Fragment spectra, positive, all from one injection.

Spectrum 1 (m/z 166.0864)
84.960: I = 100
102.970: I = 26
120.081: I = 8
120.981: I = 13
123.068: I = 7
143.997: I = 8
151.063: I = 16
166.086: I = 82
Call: The ion is C9H12NO2+. Some main peaks are unassigned, so the spectrum may be mixed. Retention 3.3 min.

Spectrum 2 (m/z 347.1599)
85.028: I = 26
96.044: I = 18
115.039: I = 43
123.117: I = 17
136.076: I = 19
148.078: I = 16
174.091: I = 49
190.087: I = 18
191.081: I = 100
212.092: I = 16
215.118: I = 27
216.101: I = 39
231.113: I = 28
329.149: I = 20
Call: Ion formula probably C18H23N2O5+. (p = 0.75). Retention 3.3 min.
Annotated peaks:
- 85.028: C4H5O2+
- 96.044: C5H6NO+
- 115.039: C5H7O3+
- 123.117: C9H15+
- 136.076: C8H10NO+
- 174.091: C11H12NO+ loss of C7H11NO4
- 190.087: C11H12NO2+ loss of C7H11NO3
- 191.081: C10H11N2O2+ loss of C8H12O3
- 212.092: C10H14NO4+ loss of C8H9NO
- 215.118: C13H15N2O+ loss of C5H8O4
- 216.101: C13H14NO2+ loss of C5H9NO3
- 231.113: C13H15N2O2+ loss of C5H8O3
- 329.149: C18H21N2O4+ loss of H2O

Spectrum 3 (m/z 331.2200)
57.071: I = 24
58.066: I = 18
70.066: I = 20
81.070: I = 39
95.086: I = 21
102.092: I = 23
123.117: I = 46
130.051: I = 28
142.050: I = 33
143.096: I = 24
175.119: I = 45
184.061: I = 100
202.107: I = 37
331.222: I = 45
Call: Fragments with one fitting formula: 123.117 C9H15+, 102.092 C5H12NO+, 95.086 C7H11+, 81.070 C6H9+, 70.066 C4H8N+, 58.066 C3H8N+, 57.071 C4H9+. Formula: undetermined. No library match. Retention 3.3 min.

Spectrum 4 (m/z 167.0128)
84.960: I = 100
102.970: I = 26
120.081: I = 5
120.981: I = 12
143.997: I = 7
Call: Likely inorganic or metal-containing ion. (p = 0.80). Retention 3.4 min.

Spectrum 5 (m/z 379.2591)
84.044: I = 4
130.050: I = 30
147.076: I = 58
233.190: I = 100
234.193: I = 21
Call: Formula candidates: C21H35N2O4+ (score 0.83, explains 87%). The first would be C21H34N2O4 as [M+H]+. If C21H35N2O4+: fragments: 233.190 C16H25O+, 147.076 C5H11N2O3+, 130.050 C5H8NO3+, 84.044 C4H6NO+. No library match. Retention 3.4 min.

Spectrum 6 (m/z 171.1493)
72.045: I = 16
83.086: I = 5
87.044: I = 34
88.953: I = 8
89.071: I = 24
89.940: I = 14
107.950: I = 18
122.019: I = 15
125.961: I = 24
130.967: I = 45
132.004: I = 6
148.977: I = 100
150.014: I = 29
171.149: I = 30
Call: Ion formula probably C9H19N2O+. Some main peaks are unassigned, so the spectrum may be mixed. Retention 3.4 min.

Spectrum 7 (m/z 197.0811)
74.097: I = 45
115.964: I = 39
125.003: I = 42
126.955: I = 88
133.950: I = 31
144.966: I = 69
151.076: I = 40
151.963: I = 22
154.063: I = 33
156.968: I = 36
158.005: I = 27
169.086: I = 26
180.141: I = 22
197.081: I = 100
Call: Likely calcium adduct ion: CaC5H16N3ONa+. (p = 0.65). Retention 3.4 min.

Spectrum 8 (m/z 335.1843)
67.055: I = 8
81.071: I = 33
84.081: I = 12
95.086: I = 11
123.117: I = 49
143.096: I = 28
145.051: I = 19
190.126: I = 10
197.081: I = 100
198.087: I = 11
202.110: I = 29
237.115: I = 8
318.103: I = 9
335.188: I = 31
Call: Fragments with one fitting formula: 123.117 C9H15+, 95.086 C7H11+, 84.081 C5H10N+, 81.071 C6H9+, 67.055 C5H7+. Formula: undetermined. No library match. Retention 3.4 min.

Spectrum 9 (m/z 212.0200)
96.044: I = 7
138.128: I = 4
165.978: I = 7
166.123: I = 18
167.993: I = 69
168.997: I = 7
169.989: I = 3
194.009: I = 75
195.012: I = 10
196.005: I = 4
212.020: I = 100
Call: Likely 2-(1,3-benzothiazol-2-ylsulfanyl)ethanol, OCCSc1nc2ccccc2s1 (C9H9NOS2, [M+H]+). Class: Benzothiazoles. (p = 0.77). Retention 3.4 min.
Annotated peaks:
- 96.044: C5H6NO+ loss of C4H4S2
- 165.978: C7H4NS2+ loss of C2H6O
- 167.993: C7H6NS2+ loss of C2H4O
- 194.009: C9H8NS2+ loss of H2O
- 212.020: C9H10NOS2+ (precursor)
Possible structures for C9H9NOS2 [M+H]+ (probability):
- 2-(1,3-benzothiazol-2-ylsulfanyl)ethanol, OCCSc1nc2ccccc2s1: 0.77
- not listed: 0.23

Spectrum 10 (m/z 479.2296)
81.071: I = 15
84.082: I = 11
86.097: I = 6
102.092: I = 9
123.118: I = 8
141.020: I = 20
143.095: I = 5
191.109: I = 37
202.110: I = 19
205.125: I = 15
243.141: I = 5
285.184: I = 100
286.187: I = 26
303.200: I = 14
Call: Mass differences fit C6H8O6 to 303.200. Fragments with one fitting formula: 123.118 C9H15+, 102.092 C5H12NO+, 86.097 C5H12N+, 84.082 C5H10N+, 81.071 C6H9+. Formula: undetermined. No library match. Retention 3.4 min.

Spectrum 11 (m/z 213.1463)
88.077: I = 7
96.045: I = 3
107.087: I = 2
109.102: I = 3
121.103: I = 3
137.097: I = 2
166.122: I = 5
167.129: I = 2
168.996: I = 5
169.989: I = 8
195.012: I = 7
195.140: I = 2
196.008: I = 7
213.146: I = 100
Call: The ion is C10H22NaO3+. Another ion of the same compound would help confirm this. Retention 3.4 min.

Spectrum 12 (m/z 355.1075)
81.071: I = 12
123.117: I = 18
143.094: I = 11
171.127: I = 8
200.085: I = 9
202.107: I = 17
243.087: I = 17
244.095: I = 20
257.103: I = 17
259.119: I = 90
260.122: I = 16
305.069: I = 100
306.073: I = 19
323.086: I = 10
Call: Likely formula C14H18N4O5S ([M+H]+, ion C14H19N4O5S+). A better scan would help confirm this. (p = 0.84). Retention 3.4 min.
Annotated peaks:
- 81.071: C6H9+
- 123.117: C9H15+
- 200.085: C8H14N3OS+ loss of C6H5NO4
- 202.107: C9H16NO4+ loss of C5H3N3OS
- 243.087: C12H11N4O2+ loss of C2H8O3S
- 244.095: C12H12N4O2+•
- 257.103: C13H13N4O2+ loss of CH6O3S
- 259.119: C13H15N4O2+ loss of CH4O3S
- 305.069: C13H13N4O3S+ loss of CH6O2

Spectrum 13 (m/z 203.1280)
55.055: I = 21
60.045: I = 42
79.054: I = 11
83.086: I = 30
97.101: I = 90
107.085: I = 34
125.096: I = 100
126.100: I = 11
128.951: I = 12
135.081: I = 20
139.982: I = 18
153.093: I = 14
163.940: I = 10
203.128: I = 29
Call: [M+H]+ of C10H18O4; a weak lead is Sebacic acid, O=C(O)CCCCCCCCC(=O)O or something close to it. (p = 0.66). Retention 3.4 min.
Annotated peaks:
- 55.055: C4H7+ loss of C6H12O4
- 79.054: C6H7+ loss of C4H12O4
- 83.086: C6H11+ loss of C4H8O4
- 97.101: C7H13+ loss of C3H6O4
- 107.085: C8H11+ loss of C2H8O4
- 125.096: C8H13O+ loss of C2H6O3
- 135.081: C9H11O+ loss of CH8O3
- 203.128: C10H19O4+ (precursor)
Possible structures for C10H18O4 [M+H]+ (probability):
- COC(=O)CCCCCCCC(=O)O: 0.30
- Sebacic acid, O=C(O)CCCCCCCCC(=O)O: 0.15
- not listed: 0.55

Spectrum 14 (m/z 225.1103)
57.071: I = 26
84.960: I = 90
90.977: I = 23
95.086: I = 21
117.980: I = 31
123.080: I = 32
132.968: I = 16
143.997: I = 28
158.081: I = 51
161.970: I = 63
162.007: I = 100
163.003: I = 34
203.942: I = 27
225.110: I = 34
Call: The ion is C10H18NaO4+. Another ion of the same compound would help confirm this. Some main peaks are unassigned, so the spectrum may be mixed. Retention 3.4 min.

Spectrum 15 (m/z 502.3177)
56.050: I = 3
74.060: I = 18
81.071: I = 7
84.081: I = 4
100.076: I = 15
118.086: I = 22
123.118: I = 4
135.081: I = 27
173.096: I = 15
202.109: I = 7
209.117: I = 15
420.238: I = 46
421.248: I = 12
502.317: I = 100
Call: Fragments with one fitting formula: 135.081 C9H11O+, 118.086 C5H12NO2+, 84.081 C5H10N+, 81.071 C6H9+, 74.060 C3H8NO+, 56.050 C3H6N+. Formula: undetermined. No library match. Retention 3.4 min.

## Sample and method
Source: Homo sapiens
Instrument: Q Exactive
Preparation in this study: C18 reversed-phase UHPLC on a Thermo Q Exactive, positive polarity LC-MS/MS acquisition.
Method: C18 RP-UHPLC, positive mode, Q Exactive
Material: blood plasma
Study: ONR HumanStudy
